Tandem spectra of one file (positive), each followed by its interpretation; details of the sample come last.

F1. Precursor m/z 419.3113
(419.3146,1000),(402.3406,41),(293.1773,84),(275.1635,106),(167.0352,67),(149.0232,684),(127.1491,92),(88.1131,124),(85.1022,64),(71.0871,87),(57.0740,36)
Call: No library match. No formula scored well. By mass alone: 127.1491 C9H19+, 88.1131 C5H14N+, 85.1022 C6H13+. Retention 12.5 min.

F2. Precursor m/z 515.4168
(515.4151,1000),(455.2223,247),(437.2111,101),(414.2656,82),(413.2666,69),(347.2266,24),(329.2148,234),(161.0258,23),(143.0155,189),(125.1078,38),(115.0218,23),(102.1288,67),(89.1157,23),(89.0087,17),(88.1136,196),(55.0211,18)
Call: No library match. No formula scored well. By mass alone: 125.1078 C7H13N2+, 102.1288 C6H16N+. Retention 13.4 min.

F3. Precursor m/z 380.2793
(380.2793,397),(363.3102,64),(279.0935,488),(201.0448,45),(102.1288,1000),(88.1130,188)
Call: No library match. No formula scored well. By mass alone: 102.1288 C6H16N+, 88.1130 C5H14N+. Retention 13.7 min.

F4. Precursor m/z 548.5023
(548.5034,978) precursor,(531.4780,130) C35H63O3+ loss of NH3,(489.2502,48),(475.4146,1000) C31H55O3+ loss of C4H11N,(419.3522,808) C27H47O3+,(167.0702,181) C9H11O3+,(163.1116,58) C11H15O+,(149.0598,357) C9H9O2+,(107.0499,157) C7H7O+,(102.1291,44)
Call: Likely Irganox 1076, CCCCCCCCCCCCCCCCCCOC(=O)CCc1cc(C(C)(C)C)c(O)c(C(C)(C)C)c1 or a close isomer (C35H62O3, [M+NH4]+). Class: Fatty Acyls. Estimated probability 0.87. Retention 13.8 min.
Structure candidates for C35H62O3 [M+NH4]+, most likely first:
  Irganox 1076, CCCCCCCCCCCCCCCCCCOC(=O)CCc1cc(C(C)(C)C)c(O)c(C(C)(C)C)c1 0.43
  octadecyl 3-(2,3-ditert-butyl-4-hydroxyphenyl)propanoate, CCCCCCCCCCCCCCCCCCOC(=O)CCc1ccc(O)c(C(C)(C)C)c1C(C)(C)C 0.03
  none of these 0.54

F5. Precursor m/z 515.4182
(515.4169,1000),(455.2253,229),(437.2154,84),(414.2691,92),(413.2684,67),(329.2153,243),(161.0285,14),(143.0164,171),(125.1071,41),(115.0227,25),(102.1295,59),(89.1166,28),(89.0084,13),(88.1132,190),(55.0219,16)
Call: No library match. No formula scored well. By mass alone: 125.1071 C7H13N2+, 88.1132 C5H14N+. Retention 13.8 min.

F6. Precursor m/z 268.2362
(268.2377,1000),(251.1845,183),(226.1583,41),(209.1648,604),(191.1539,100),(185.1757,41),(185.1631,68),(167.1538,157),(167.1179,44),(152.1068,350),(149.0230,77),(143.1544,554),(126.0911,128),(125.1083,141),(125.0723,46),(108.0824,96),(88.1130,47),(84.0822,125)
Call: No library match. No formula scored well. By mass alone: 143.1544 C8H19N2+, 88.1130 C5H14N+. Retention 14.2 min.

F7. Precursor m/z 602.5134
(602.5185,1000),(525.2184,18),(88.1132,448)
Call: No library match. Ranked ion formulas (unconfirmed): C38H68NO4+ (50% of fragment height). By mass alone: 88.1132 C5H14N+. Retention 14.6 min.

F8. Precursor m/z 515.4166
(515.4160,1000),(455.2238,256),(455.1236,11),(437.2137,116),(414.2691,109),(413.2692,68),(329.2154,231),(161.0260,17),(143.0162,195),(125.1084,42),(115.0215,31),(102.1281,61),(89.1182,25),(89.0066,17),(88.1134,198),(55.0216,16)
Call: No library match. No formula scored well. By mass alone: 125.1084 C7H13N2+, 102.1281 C6H16N+. Retention 15.2 min.

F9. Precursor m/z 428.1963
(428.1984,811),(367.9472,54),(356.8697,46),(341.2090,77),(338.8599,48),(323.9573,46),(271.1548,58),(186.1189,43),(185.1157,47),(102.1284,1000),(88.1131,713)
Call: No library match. No formula scored well. By mass alone: 102.1284 C6H16N+, 88.1131 C5H14N+. Retention 15.6 min.

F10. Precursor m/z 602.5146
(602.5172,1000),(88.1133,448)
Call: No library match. Ranked ion formulas (unconfirmed): C38H68NO4+ (63% of fragment height). By mass alone: 88.1133 C5H14N+. Retention 15.6 min.

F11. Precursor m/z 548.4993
(548.5048,922) precursor,(531.4813,142) C35H63O3+ loss of NH3,(489.2538,81),(475.4159,1000) C31H55O3+ loss of C4H11N,(419.3532,831) C27H47O3+,(167.0705,215) C9H11O3+,(163.1120,48) C11H15O+,(149.0600,389) C9H9O2+,(107.0499,167) C7H7O+,(102.1290,47)
Call: Likely Irganox 1076, CCCCCCCCCCCCCCCCCCOC(=O)CCc1cc(C(C)(C)C)c(O)c(C(C)(C)C)c1 or a close isomer (C35H62O3, [M+NH4]+). Class: Fatty Acyls. Estimated probability 0.87. Retention 16.4 min.
Structure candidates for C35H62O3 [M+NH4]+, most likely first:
  Irganox 1076, CCCCCCCCCCCCCCCCCCOC(=O)CCc1cc(C(C)(C)C)c(O)c(C(C)(C)C)c1 0.43
  octadecyl 3-(2,3-ditert-butyl-4-hydroxyphenyl)propanoate, CCCCCCCCCCCCCCCCCCOC(=O)CCc1ccc(O)c(C(C)(C)C)c1C(C)(C)C 0.03
  none of these 0.54

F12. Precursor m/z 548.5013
(548.5035,954) precursor,(531.4764,150) C35H63O3+ loss of NH3,(489.2520,57),(475.4142,1000) C31H55O3+ loss of C4H11N,(419.3523,836) C27H47O3+,(167.0700,214) C9H11O3+,(163.1111,49),(149.0601,396) C9H9O2+,(107.0497,167) C7H7O+,(102.1292,52)
Call: Likely Irganox 1076, CCCCCCCCCCCCCCCCCCOC(=O)CCc1cc(C(C)(C)C)c(O)c(C(C)(C)C)c1 or a close isomer (C35H62O3, [M+NH4]+). Class: Fatty Acyls. Estimated probability 0.87. Retention 17.0 min.
Structure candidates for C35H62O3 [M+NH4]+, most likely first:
  Irganox 1076, CCCCCCCCCCCCCCCCCCOC(=O)CCc1cc(C(C)(C)C)c(O)c(C(C)(C)C)c1 0.43
  octadecyl 3-(2,3-ditert-butyl-4-hydroxyphenyl)propanoate, CCCCCCCCCCCCCCCCCCOC(=O)CCc1ccc(O)c(C(C)(C)C)c1C(C)(C)C 0.03
  none of these 0.54

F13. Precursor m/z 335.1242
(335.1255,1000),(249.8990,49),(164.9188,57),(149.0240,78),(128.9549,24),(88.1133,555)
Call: Best ion formula, uncertain: C19H20NaO4+. Another ion of the same compound would help confirm this. Retention 17.8 min.

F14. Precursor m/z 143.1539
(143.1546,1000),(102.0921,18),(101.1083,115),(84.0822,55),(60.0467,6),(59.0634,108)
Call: C8H19N2+; most likely C8H18N2 as [M+H]+. No structure assigned. Retention 17.9 min.

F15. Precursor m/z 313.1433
(313.1445,468) precursor,(205.0852,313),(164.9223,46),(149.0230,1000) C8H5O3+,(91.0552,727) C7H7+
Call: Likely Benzyl butyl phthalate, CCCCOC(=O)c1ccccc1C(=O)OCc1ccccc1 or a close isomer (C19H20O4, [M+H]+). Class: Benzene and substituted derivatives. This scan alone may not settle the call. Estimated probability 0.80. Retention 17.9 min.
Structure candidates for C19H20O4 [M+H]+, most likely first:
  Benzyl butyl phthalate, CCCCOC(=O)c1ccccc1C(=O)OCc1ccccc1 0.80
  none of these 0.20

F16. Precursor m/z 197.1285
(197.1298,1000) precursor,(179.1270,38),(155.9716,66),(155.1156,144),(155.0818,558) C7H11N2O2+ loss of C3H6,(141.0911,133) C8H13O2+ loss of C2H4N2,(138.0551,33) C7H8NO2+ loss of C3H9N,(137.1057,86),(136.9213,45),(127.0497,41) C5H7N2O2+ loss of C5H10,(114.0940,39),(113.9472,35),(113.0698,39),(113.0350,656) C4H5N2O2+ loss of C6H12,(112.0823,34),(112.0524,56),(95.0593,42),(88.1122,72) C5H14N+
Call: C10H17N2O2+; most likely C10H16N2O2 as [M+H]+. No structure assigned. This scan alone may not settle the call. Estimated probability 0.84. Retention 17.9 min.

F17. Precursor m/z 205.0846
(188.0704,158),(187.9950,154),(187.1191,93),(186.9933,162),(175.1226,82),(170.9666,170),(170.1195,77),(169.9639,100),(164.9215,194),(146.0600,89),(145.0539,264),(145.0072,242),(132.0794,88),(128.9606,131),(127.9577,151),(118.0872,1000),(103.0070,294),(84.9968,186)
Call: Best ion formula, uncertain: C12H13O3+. The call may need more than this one scan. Much of the strong signal is not assigned to this ion. Retention 18.0 min.

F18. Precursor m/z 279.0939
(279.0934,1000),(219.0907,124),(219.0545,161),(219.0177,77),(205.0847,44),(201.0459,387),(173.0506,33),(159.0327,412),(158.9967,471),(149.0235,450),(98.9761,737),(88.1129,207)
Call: Ion formula C18H16OP+; adduct and structure open. Much of the strong signal is not assigned to this ion. Retention 18.0 min.

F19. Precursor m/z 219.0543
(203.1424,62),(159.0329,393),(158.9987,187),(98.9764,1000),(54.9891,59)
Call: Likely metal adduct ion. Estimated probability 0.60. Retention 18.0 min.

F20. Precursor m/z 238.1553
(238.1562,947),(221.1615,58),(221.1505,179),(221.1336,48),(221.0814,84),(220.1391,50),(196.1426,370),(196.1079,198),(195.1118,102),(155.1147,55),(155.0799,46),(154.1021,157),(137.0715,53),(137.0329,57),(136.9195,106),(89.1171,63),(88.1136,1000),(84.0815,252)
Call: Best ion formula, uncertain: C12H20N3O2+. Another ion of the same compound would help confirm this. Retention 18.0 min.

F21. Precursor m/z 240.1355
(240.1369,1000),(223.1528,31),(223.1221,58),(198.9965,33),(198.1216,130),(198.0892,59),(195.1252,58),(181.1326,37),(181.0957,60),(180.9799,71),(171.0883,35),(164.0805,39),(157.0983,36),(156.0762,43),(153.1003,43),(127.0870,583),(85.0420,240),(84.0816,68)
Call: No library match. No formula scored well. Neutral losses: C3H6 to 198.0892. By mass alone: 84.0816 C5H10N+. Retention 18.0 min.

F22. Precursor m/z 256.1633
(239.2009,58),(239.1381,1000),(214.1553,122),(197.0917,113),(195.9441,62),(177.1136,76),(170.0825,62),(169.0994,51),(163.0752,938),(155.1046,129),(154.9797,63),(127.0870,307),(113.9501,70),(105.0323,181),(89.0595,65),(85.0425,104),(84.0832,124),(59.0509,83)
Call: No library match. No formula scored well. Neutral losses: NH3 to 239.1381. By mass alone: 89.0595 C4H9O2+. Retention 18.0 min.

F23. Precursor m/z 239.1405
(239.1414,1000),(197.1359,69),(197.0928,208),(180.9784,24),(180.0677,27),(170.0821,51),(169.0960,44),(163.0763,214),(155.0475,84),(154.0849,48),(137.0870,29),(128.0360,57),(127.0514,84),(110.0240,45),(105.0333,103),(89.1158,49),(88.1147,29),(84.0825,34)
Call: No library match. No formula scored well. Neutral losses: C3H9N to 180.0677. By mass alone: 170.0821 C8H12NO3+, 110.0240 C5H4NO2+. Retention 18.1 min.

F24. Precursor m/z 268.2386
(268.2386,1000) precursor,(251.1835,314),(226.1589,103),(226.1110,73),(209.1643,762) C12H21N2O+ loss of C3H9N,(195.1059,78),(191.1526,120),(185.1626,95),(167.1572,152),(152.1079,397) C9H14NO+,(149.0241,113),(143.1543,681) C8H19N2+,(126.0918,161) C7H12NO+,(125.1078,134) C7H13N2+,(125.0695,59),(108.0805,86) C7H10N+,(84.0822,174),(59.0513,60)
Call: Best ion formula, uncertain: C15H30N3O+. Another ion of the same compound would help confirm this. Estimated probability 0.53. Retention 18.1 min.

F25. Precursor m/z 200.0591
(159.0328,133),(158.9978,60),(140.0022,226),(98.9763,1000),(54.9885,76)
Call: Reads as calcium adduct ion (CaC7H14NO3+). Estimated probability 0.58. Retention 18.1 min.

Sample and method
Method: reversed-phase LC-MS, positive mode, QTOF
Run type: pooled QC
Dataset: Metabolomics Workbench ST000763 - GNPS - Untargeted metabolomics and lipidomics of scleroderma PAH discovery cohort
